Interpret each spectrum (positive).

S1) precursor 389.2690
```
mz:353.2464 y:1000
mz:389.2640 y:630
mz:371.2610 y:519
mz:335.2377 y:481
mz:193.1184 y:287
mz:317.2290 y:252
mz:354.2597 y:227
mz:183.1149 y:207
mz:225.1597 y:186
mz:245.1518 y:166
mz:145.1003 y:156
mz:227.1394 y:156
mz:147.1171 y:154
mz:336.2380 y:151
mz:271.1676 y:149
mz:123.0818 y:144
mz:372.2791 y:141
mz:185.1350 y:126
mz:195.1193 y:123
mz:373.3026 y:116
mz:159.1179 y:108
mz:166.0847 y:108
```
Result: Losses from the precursor: 2 H2O to 353.2464. Low-mass fragments fit 145.1003 C11H13+. RT = 254 s

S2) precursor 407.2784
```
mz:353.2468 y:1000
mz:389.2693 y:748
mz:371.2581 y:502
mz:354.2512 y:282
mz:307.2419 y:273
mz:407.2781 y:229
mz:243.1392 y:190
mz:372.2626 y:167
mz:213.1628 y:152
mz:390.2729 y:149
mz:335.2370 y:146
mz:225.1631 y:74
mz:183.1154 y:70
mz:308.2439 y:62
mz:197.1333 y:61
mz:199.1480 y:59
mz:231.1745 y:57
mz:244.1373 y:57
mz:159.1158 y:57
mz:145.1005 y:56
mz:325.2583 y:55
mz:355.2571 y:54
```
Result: Tentatively 3-alpha-7-beta-12-keto, CC(CCC(=O)O)C1CCC2C3C(O)CC4CC(O)CCC4(C)C3CC(=O)C12C (C24H38O5, [M+H]+). Class: Steroids and steroid derivatives. Confidence 0.57. RT = 256 s.
Possible structures for C24H38O5 [M+H]+ (probability): 0.57 3-alpha-7-beta-12-keto, CC(CCC(=O)O)C1CCC2C3C(O)CC4CC(O)CCC4(C)C3CC(=O)C12C | 0.05 3alpha,12beta-Dihydroxy-11-oxo-5beta-cholan-24-oic Acid, CC(CCC(=O)O)C1CCC2C3CCC4CC(O)CCC4(C)C3C(=O)C(O)C12C | 0.04 CC(CCC(=O)O)C1CC(=O)C2C3CCC4CC(O)CCC4(C)C3CC(O)C12C | 0.34 none of these

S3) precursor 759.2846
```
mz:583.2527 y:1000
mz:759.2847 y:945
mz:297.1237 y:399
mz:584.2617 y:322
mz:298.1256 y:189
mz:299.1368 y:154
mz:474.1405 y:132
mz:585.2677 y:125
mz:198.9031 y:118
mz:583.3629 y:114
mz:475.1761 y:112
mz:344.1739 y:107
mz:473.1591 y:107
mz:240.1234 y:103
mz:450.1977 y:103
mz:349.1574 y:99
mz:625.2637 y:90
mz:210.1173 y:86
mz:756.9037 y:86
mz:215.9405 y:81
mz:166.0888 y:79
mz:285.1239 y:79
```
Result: Tentative composition C36H48NaO16+. Confidence 0.53. RT = 257 s

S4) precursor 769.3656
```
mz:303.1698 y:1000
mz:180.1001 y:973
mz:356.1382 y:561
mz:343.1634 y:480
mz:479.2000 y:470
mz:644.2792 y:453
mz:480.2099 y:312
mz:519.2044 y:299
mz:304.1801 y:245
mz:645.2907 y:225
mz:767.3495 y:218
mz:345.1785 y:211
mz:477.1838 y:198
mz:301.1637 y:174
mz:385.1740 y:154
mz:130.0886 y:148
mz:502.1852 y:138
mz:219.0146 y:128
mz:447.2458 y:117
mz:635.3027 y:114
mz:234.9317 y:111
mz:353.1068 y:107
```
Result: Tentative composition C39H53N4O12+. Class: Tetrapyrroles and derivatives. This scan alone may not settle the call. Confidence 0.73. RT = 245 s

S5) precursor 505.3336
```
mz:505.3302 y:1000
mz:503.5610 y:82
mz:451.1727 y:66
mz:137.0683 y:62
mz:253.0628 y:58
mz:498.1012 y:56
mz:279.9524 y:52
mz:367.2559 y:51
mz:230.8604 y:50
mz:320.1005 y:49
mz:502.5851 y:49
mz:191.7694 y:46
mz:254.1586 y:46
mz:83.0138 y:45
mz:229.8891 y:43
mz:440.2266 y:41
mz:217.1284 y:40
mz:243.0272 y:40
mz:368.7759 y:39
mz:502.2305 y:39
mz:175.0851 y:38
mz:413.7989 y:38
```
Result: Tentative composition C24H50NaO9+. This ion alone may not settle the call. RT = 256 s

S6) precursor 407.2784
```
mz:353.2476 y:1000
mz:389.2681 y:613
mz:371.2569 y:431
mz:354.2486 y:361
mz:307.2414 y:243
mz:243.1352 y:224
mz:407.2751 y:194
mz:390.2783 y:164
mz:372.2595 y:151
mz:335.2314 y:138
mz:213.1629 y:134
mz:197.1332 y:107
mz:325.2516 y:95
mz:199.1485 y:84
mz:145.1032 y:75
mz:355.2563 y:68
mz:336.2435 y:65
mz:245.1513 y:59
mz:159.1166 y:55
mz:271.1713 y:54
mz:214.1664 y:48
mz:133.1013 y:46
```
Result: Tentatively 3-alpha-7-beta-12-keto, CC(CCC(=O)O)C1CCC2C3C(O)CC4CC(O)CCC4(C)C3CC(=O)C12C (C24H38O5, [M+H]+). Class: Steroids and steroid derivatives. Confidence 0.56. RT = 255 s.
Possible structures for C24H38O5 [M+H]+ (probability): 0.56 3-alpha-7-beta-12-keto, CC(CCC(=O)O)C1CCC2C3C(O)CC4CC(O)CCC4(C)C3CC(=O)C12C | 0.05 3alpha,12beta-Dihydroxy-11-oxo-5beta-cholan-24-oic Acid, CC(CCC(=O)O)C1CCC2C3CCC4CC(O)CCC4(C)C3C(=O)C(O)C12C | 0.04 CC(CCC(=O)O)C1CC(=O)C2C3CCC4CC(O)CCC4(C)C3CC(O)C12C | 0.35 none of these

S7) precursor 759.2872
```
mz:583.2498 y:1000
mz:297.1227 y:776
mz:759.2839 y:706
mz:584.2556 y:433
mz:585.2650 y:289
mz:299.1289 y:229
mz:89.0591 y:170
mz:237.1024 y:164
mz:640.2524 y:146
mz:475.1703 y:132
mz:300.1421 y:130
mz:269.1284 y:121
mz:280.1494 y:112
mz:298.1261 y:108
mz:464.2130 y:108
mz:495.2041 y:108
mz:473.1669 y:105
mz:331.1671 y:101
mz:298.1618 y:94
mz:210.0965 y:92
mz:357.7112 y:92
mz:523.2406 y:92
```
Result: Ion C39H43N4O12+, likely [M+H]+ of C39H42N4O12; structure open. Class: Tetrapyrroles and derivatives. This scan alone may not settle the call. Confidence 0.80. RT = 259 s

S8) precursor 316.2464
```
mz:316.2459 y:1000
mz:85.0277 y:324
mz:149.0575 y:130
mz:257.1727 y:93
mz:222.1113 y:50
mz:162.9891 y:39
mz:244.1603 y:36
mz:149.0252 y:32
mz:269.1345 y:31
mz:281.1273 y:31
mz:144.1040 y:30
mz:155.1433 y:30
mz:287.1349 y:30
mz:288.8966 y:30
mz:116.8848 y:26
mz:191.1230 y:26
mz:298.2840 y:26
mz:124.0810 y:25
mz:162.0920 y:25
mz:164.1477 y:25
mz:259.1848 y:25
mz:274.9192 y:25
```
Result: Losses from the precursor: C3H9N to 257.1727. Low-mass fragments fit 85.0277 C4H5O2+. RT = 259 s

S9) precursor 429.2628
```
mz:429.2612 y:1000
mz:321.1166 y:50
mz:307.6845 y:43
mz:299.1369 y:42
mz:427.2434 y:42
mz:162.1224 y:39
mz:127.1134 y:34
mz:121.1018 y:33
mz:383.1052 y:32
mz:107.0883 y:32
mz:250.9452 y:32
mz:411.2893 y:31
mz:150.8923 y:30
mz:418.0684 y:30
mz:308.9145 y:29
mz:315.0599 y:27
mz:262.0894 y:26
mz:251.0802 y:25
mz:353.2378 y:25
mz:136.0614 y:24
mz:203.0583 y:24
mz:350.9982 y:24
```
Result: Tentative composition C24H38NaO5+. This scan alone may not settle the call. RT = 255 s

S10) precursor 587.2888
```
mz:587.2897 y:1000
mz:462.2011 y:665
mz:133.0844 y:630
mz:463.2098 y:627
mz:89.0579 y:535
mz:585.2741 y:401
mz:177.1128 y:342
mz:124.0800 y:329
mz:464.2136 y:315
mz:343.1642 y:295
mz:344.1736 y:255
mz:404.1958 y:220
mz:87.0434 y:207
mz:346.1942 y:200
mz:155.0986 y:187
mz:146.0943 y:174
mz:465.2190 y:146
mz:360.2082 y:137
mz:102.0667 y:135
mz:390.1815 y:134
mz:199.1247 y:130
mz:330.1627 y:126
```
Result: Low-mass fragments fit 87.0434 C4H7O2+. RT = 252 s

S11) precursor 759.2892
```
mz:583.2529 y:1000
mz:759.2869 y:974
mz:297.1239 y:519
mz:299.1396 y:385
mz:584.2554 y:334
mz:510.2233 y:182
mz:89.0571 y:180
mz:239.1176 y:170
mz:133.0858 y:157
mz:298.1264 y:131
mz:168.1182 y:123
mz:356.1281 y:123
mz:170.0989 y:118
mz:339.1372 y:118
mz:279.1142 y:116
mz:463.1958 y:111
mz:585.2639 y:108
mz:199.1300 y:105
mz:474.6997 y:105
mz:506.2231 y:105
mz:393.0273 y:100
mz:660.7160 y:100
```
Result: Ion C39H43N4O12+, likely [M+H]+ of C39H42N4O12; structure open. Class: Tetrapyrroles and derivatives. This scan alone may not settle the call. Confidence 0.80. RT = 254 s

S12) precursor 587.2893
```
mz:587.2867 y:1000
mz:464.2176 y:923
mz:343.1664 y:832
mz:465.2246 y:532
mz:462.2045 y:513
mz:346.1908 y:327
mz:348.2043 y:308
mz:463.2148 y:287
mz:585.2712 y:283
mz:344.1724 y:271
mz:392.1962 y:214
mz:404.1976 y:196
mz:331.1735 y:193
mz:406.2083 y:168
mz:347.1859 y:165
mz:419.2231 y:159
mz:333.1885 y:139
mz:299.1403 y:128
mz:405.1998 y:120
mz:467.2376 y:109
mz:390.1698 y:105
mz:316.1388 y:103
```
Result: Ion C33H39N4O6+, likely [M+H]+ of C33H38N4O6; structure open. Class: Tetrapyrroles and derivatives. Confidence 0.88. RT = 245 s.
Possible structures for C33H38N4O6 [M+H]+ (probability): 0.45 C=CC1=C(C)C(Cc2[nH]c(C=c3[nH]c(=CC4=NC(=O)C(C)C4=CC)c(C)c3CCC(=O)O)c(CCC(=O)O)c2C)NC1=O | 0.55 none of these

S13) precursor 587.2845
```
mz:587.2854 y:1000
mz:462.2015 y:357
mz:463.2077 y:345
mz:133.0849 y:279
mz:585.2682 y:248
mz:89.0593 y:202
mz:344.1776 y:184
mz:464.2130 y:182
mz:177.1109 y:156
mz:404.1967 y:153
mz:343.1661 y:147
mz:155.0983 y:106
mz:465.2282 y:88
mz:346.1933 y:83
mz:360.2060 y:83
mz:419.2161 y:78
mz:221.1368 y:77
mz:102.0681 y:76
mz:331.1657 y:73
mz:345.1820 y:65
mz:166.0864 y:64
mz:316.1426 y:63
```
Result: Ion C33H39N4O6+, likely [M+H]+ of C33H38N4O6; structure open. Class: Tetrapyrroles and derivatives. This scan alone may not settle the call. Confidence 0.91. RT = 251 s.
Possible structures for C33H38N4O6 [M+H]+ (probability): 0.42 C=CC1=C(C)C(Cc2[nH]c(C=c3[nH]c(=CC4=NC(=O)C(C)C4=CC)c(C)c3CCC(=O)O)c(CCC(=O)O)c2C)NC1=O | 0.58 none of these

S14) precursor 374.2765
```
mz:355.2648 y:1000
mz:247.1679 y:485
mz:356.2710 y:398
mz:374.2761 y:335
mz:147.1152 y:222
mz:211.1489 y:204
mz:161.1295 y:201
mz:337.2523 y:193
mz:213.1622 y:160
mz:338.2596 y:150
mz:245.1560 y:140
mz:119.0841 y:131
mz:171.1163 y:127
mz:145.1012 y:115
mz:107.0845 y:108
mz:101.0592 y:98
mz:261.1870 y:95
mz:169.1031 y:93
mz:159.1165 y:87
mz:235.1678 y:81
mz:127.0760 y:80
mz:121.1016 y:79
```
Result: Low-mass fragments fit 171.1163 C13H15+, 159.1165 C12H15+, 145.1012 C11H13+, 107.0845 C8H11+, 101.0592 C5H9O2+. RT = 251 s

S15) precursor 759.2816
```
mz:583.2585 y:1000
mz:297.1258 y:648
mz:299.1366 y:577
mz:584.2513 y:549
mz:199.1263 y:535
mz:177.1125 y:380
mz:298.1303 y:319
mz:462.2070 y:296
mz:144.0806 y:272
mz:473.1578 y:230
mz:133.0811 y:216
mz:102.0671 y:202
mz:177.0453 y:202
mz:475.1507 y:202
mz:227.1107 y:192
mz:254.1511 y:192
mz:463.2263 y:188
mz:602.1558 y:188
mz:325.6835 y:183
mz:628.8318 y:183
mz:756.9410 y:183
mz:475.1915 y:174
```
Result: Tentative composition C36H48NaO16+. This scan alone may not settle the call. RT = 253 s

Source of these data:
Species: Homo sapiens
Instrument: impact
Material: feces
Clinical group: healthy
Method: C18 reverse phase, ESI positive, Maxis Impact HD
Extract: ethanol-water (9:1)
Time: day 6
Title: Malawi Legume Study
